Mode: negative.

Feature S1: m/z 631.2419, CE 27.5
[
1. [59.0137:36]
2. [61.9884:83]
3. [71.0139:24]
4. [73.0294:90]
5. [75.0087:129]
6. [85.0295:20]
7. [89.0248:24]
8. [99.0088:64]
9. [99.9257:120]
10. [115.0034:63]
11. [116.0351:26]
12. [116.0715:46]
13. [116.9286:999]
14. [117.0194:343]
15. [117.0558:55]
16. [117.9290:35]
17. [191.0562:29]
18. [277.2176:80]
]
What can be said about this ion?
Fragments with one fitting formula: 117.0558 C5H9O3-, 99.0088 C4H3O3-, 75.0087 C2H3O3-, 73.0294 C3H5O2-.

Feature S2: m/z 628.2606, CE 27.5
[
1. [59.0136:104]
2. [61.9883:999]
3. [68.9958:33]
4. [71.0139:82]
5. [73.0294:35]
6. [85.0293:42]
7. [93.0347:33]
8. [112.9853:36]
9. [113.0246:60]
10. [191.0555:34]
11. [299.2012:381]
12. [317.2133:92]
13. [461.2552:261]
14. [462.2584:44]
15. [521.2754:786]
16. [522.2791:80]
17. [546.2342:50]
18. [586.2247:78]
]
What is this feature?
Fragments with one fitting formula: 113.0246 C5H5O3-, 71.0139 C3H3O2-, 59.0136 C2H3O2-.

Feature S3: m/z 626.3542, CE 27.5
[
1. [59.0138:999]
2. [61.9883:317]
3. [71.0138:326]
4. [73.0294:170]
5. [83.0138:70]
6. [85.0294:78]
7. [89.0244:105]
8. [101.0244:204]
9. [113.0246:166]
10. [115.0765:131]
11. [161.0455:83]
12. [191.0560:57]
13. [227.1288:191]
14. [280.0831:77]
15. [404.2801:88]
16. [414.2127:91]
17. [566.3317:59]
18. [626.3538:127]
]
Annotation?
Fragments with one fitting formula: 115.0765 C6H11O2-, 113.0246 C5H5O3-, 101.0244 C4H5O3-, 89.0244 C3H5O3-, 85.0294 C4H5O2-, 83.0138 C4H3O2-, 73.0294 C3H5O2-, 71.0138 C3H3O2-, 59.0138 C2H3O2-. Commonly read as 113.0246 (hexuronic acid or hexose fragment), though other structures fit.

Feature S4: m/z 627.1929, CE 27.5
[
1. [59.0138:326] C2H3O2-
2. [69.9857:47]
3. [91.0190:278]
4. [96.9602:35]
5. [109.0296:315] C6H5O2-
6. [121.0297:56] C7H5O2-
7. [135.0089:999]
8. [137.0242:41] C7H5O3-
9. [153.0193:943] C7H5O4-
10. [177.0191:46] C9H5O4-
11. [191.0561:77] C7H11O6-
12. [209.0456:37]
13. [243.0660:154]
14. [297.0614:688]
15. [298.0647:33]
16. [361.0559:37]
17. [405.1188:679]
18. [406.1213:56]
]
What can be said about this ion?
Tentatively O=C(OCc1ccccc1)c1c(OC2OC(CO)C(O)C(O)C2O)cccc1OC1OC(CO)C(O)C(O)C1O or a related isomer (C26H32O14, [M+CH3COO]-). Class: Organooxygen compounds. Estimated probability 0.52.
Candidates for C26H32O14 [M+CH3COO]-, with the chance of each: O=C(OCc1ccccc1)c1c(OC2OC(CO)C(O)C(O)C2O)cccc1OC1OC(CO)C(O)C(O)C1O (0.38); none of these (0.62)

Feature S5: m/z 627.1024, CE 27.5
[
1. [85.0295:100] C4H5O2-
2. [93.0346:106] C6H5O-
3. [96.9601:50] HO4S-
4. [133.0295:111] C8H5O2-
5. [135.0452:352] C8H7O2-
6. [161.0246:49] C9H5O3-
7. [173.0455:77] C7H9O5-
8. [177.0194:47] C9H5O4-
9. [179.0349:70] C9H7O4-
10. [180.0427:55]
11. [191.0560:999] C7H11O6-
12. [195.0659:93] C10H11O4-
13. [215.0557:51]
14. [275.0230:165] C10H11O7S-
15. [351.0719:160]
16. [405.1551:76]
17. [547.1454:133]
18. [627.1019:680] precursor
]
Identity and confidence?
Likely formula C26H28O16S ([M-H]-, ion C26H27O16S-). Estimated probability 0.72.

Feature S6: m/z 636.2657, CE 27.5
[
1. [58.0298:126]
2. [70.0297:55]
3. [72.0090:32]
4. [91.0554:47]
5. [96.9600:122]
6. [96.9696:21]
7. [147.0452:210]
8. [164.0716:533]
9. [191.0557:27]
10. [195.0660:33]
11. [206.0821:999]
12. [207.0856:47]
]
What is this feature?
Fragments with one fitting formula: 70.0297 C3H4NO-, 58.0298 C2H4NO-.

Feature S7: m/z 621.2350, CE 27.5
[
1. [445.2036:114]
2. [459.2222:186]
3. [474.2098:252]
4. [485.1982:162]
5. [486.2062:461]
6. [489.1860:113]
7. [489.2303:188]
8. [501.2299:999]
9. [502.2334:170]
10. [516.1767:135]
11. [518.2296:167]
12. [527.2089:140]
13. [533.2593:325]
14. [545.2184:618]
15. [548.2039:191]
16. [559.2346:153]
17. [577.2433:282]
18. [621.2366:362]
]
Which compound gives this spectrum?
Likely formula C35H34N4O7 ([M-H]-, ion C35H33N4O7-).

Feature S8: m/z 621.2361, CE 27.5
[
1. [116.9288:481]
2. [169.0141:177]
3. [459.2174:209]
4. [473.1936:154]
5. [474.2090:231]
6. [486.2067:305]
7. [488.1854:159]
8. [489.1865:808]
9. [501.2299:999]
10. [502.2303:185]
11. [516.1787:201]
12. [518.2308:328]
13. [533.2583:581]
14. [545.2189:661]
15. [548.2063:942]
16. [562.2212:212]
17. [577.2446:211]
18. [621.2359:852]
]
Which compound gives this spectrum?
Likely formula C35H34N4O7 ([M-H]-, ion C35H33N4O7-).

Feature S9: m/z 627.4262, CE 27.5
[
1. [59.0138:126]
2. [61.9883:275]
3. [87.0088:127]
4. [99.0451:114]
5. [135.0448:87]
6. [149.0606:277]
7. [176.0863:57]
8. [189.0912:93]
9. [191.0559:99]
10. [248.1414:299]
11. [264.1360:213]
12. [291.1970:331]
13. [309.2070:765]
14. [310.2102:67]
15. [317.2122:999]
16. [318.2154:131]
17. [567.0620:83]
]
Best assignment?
Fragments with one fitting formula: 99.0451 C5H7O2-, 87.0088 C3H3O3-, 59.0138 C2H3O2-.

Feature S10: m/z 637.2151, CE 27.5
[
1. [72.9931:226] C2HO3-
2. [96.9602:41]
3. [113.0244:37]
4. [119.0502:999] C8H7O-
5. [120.0536:32]
6. [145.0296:42] C9H5O2-
7. [153.0919:104] C9H13O2-
8. [163.0400:730] C9H7O3-
9. [164.0430:29]
10. [191.0562:29]
11. [197.0822:28]
12. [273.0449:22]
13. [439.1244:194]
14. [457.1348:258]
15. [593.2231:93]
16. [637.2148:244] precursor
]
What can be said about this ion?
Ion formula probably C30H37O15-. Estimated probability 0.83.

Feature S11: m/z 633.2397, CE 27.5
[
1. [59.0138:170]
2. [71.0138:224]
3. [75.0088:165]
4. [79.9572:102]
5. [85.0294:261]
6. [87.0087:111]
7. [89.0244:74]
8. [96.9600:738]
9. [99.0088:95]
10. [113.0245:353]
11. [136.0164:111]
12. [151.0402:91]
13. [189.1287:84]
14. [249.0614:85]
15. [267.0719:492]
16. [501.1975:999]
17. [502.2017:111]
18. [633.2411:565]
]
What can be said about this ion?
Likely formula C28H42O16 ([M-H]-, ion C28H41O16-).

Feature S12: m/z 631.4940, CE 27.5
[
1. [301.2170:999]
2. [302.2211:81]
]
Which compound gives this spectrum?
Ion formula probably C39H67O6-.

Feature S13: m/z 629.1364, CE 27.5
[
1. [59.0137:67] C2H3O2-
2. [71.0137:61] C3H3O2-
3. [79.9574:142]
4. [80.9651:59]
5. [108.0217:433] C6H4O2-•
6. [109.0294:232] C6H5O2-
7. [152.0114:852] C7H4O4-•
8. [153.0198:194] C7H5O4-
9. [155.1077:232] C9H15O2-
10. [163.0403:43] C9H7O3-
11. [164.0477:646] C9H8O3-•
12. [179.0712:586] C10H11O3-
13. [191.0567:111] C7H11O6-
14. [199.0972:61]
15. [259.0279:999]
16. [260.0313:55]
17. [429.1001:63] C25H17O7-
18. [585.2149:56]
]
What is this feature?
Ion formula probably C26H29O18-. Estimated probability 0.83.

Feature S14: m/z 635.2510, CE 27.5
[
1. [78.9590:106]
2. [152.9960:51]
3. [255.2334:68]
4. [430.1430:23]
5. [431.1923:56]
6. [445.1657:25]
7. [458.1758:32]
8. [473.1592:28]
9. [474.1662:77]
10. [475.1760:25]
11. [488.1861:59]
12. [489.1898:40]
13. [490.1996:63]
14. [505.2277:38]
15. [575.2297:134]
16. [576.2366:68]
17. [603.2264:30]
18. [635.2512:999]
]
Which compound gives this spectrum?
The ion is C36H35N4O7-.

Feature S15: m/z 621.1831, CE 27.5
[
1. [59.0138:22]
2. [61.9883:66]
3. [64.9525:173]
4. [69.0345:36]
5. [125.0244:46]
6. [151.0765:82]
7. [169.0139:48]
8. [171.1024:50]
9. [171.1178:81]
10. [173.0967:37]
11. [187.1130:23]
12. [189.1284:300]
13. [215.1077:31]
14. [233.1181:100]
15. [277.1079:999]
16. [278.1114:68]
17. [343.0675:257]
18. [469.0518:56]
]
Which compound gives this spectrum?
Ion formula probably C29H33O15-.

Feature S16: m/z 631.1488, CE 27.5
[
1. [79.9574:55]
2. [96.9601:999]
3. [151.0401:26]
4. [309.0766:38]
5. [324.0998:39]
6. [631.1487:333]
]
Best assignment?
Candidate ion formulas, none certain: C22H35N2O15S2- 0.13.

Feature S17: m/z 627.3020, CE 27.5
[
1. [59.0137:41] C2H3O2-
2. [69.0344:45] C4H5O-
3. [72.9931:59] C2HO3-
4. [87.0088:25]
5. [88.9880:25]
6. [93.0344:38]
7. [96.9599:29]
8. [107.0865:39]
9. [113.0242:32]
10. [135.0451:37]
11. [137.0244:34]
12. [191.0559:184] C7H11O6-
13. [195.0665:28]
14. [199.0975:999] C10H15O4-
15. [200.1008:50]
16. [286.0111:40]
17. [351.0703:32]
18. [361.0558:72]
]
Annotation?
Ion formula probably C31H47O13-. Estimated probability 0.61.

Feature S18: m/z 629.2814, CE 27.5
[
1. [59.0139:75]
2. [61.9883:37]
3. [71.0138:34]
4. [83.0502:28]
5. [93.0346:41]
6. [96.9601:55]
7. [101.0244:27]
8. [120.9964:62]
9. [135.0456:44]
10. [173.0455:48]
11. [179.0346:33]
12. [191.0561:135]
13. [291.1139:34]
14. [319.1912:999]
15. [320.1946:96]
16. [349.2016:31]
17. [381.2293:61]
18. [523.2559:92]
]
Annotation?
Likely formula C29H44O12 ([M+HCOO]-, ion C30H45O14-).

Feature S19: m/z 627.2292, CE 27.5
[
1. [59.0138:663] C2H3O2-
2. [122.0375:65]
3. [149.0243:260] C8H5O3-
4. [150.0322:565] C8H6O3-•
5. [161.0245:61] C9H5O3-
6. [164.0483:66]
7. [165.0556:874] C9H9O3-
8. [179.0347:112] C9H7O4-
9. [180.0430:109] C9H8O4-•
10. [191.0560:35]
11. [194.0581:131] C10H10O4-•
12. [195.0661:999] C10H11O4-
13. [196.0695:55]
14. [209.0817:425] C11H13O4-
15. [342.1115:60]
16. [357.1342:507]
17. [358.1394:46]
18. [405.1549:295]
]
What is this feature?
Tentatively Citrusin B, COc1cc(C(O)C(CO)Oc2c(OC)cc(C=CCO)cc2OC)ccc1OC1OC(CO)C(O)C(O)C1O or a related isomer (C27H36O13, [M+CH3COO]-). Class: Lignan glycosides. Estimated probability 0.52.
Candidates for C27H36O13 [M+CH3COO]-, with the chance of each: Citrusin B, COc1cc(C(O)C(CO)Oc2c(OC)cc(C=CCO)cc2OC)ccc1OC1OC(CO)C(O)C(O)C1O (0.38); none of these (0.62)

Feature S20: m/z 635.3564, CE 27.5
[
1. [61.9881:21]
2. [78.9590:236] O3P-
3. [96.9697:25]
4. [127.1127:26]
5. [152.9958:294] C3H6O5P-
6. [171.0063:41] C3H8O6P-
7. [171.1026:999] C9H15O3-
8. [172.1059:35]
9. [227.0329:36]
10. [253.2169:218]
11. [307.0963:28]
12. [381.1323:25]
13. [399.1421:768]
14. [400.1447:43]
15. [635.3560:185] precursor
]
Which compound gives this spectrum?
Ion formula probably C31H56O11P-.

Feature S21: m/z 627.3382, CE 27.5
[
1. [57.0345:310] C3H5O-
2. [59.0136:41] C2H3O2-
3. [88.9880:114] C2HO4-
4. [89.0244:53] C3H5O3-
5. [96.9600:27]
6. [109.0658:72] C7H9O-
7. [123.0816:291] C8H11O-
8. [125.0969:51] C8H13O-
9. [135.0816:84] C9H11O-
10. [151.1129:73] C10H15O-
11. [165.0556:31]
12. [177.1281:23]
13. [191.0560:85] C7H11O6-
14. [195.0661:54] C10H11O4-
15. [195.1389:675] C12H19O2-
16. [196.1415:42]
17. [239.1287:999] C13H19O4-
18. [240.1313:49]
]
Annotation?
Ion formula probably C32H51O12-. Estimated probability 0.59.

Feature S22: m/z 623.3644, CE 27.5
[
1. [59.0138:999] C2H3O2-
2. [71.0138:213] C3H3O2-
3. [85.0296:194] C4H5O2-
4. [89.0245:86] C3H5O3-
5. [96.9603:86]
6. [101.0244:102] C4H5O3-
7. [113.0245:201] C5H5O3-
8. [119.0503:582] C8H7O-
9. [163.0401:345] C9H7O3-
10. [191.0562:92] C7H11O6-
11. [209.1185:93] C12H17O3-
12. [359.2792:104]
13. [439.1227:79]
14. [457.1349:297]
15. [503.3231:964] C26H47O9-
16. [504.3257:142]
17. [521.3340:308] C26H49O10-
18. [563.3414:186]
]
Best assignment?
Ion formula probably C30H55O13-. Estimated probability 0.78.

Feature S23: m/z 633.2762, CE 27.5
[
1. [59.0138:624] C2H3O2-
2. [71.0138:435] C3H3O2-
3. [73.0295:230] C3H5O2-
4. [85.0295:114] C4H5O2-
5. [87.0088:114] C3H3O3-
6. [89.0245:247] C3H5O3-
7. [101.0244:330] C4H5O3-
8. [113.0245:177] C5H5O3-
9. [122.0374:305] C7H6O2-•
10. [149.0607:128] C9H9O2-
11. [191.1079:178] C12H15O2-
12. [249.1497:148] C15H21O3-
13. [267.1600:347] C15H23O4-
14. [411.2022:475]
15. [429.2126:940]
16. [471.2234:999]
17. [472.2264:115]
18. [573.2550:227]
]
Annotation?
Ion formula probably C29H45O15-. Estimated probability 0.61.

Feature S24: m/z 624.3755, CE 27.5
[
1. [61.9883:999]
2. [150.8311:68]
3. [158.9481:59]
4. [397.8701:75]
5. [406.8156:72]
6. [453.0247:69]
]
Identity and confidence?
Ion formula probably C33H54NO10-. Estimated probability 0.88.

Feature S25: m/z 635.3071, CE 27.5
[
1. [59.0138:131] C2H3O2-
2. [71.0138:68] C3H3O2-
3. [73.0294:121] C3H5O2-
4. [87.0451:86] C4H7O2-
5. [122.0373:120] C7H6O2-•
6. [149.0606:172] C9H9O2-
7. [161.0610:58] C10H9O2-
8. [163.1133:86] C11H15O-
9. [176.0841:625] C11H12O2-•
10. [181.1233:535] C11H17O2-
11. [190.0999:59]
12. [191.1077:294] C12H15O2-
13. [225.1132:233] C12H17O4-
14. [265.1439:176]
15. [267.1234:147]
16. [309.1340:322]
17. [369.1546:120]
18. [635.3071:999] precursor
]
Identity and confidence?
Ion formula probably C33H47O12-. Estimated probability 0.68.

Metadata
Organism listed for the study: Helianthus annuus
MS platform: Q Exactive
Data set: Reference metabolome of Helianthus annuus, several tissues, redundant spectra removed
